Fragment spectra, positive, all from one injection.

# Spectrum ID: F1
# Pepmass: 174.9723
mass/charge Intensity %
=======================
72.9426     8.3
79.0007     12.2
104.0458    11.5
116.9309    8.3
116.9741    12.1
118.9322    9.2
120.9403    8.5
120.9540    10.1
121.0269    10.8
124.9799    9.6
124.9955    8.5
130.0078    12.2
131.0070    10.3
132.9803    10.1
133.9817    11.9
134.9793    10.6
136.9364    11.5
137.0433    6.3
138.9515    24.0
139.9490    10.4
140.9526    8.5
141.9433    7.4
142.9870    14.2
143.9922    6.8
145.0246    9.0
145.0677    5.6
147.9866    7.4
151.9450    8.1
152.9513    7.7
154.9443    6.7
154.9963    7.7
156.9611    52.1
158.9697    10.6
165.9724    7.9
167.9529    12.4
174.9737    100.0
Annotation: Neutral losses: H2O to 156.9611, 2 H2O to 138.9515, 3 H2O to 120.9403. Elutes at 1.6 min.

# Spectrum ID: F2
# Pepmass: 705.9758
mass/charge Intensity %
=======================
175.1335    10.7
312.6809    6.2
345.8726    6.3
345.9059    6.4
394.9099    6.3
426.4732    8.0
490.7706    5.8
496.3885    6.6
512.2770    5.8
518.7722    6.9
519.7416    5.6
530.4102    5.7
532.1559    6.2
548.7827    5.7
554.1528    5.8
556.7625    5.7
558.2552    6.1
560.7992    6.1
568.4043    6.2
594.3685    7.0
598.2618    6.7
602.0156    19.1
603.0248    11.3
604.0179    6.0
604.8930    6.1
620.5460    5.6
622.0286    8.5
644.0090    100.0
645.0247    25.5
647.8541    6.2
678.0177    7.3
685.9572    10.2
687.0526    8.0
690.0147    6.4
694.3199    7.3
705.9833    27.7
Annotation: Formula candidates: C19H22FKNO20S2+ (52% of fragment height). Top candidate: [M+K]+ of C19H22FNO20S2. If C19H22FKNO20S2+: peaks explained: 622.0286 C19H21KNO20+, 604.8930 C14H11FKO19S2+, 175.1335 C9H19O3+. Elutes at 1.3 min.

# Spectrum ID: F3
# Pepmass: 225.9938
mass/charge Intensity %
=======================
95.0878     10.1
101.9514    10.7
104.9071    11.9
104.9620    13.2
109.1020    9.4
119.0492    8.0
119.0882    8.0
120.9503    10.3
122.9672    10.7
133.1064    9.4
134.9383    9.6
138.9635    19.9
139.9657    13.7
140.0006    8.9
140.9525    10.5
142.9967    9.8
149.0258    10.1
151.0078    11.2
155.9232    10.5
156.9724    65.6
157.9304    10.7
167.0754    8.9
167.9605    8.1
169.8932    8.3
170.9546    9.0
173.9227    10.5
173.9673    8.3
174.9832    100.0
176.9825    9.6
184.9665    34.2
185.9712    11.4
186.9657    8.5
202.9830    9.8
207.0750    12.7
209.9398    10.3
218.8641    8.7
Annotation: Neutral losses: C5H8 to 157.9304. Elutes at 2.1 min.

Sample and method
MS platform: maXis
Study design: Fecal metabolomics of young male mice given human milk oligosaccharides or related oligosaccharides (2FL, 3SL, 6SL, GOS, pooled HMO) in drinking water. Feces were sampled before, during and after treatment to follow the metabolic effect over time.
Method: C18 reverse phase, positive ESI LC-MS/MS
Run type: blank
MassIVE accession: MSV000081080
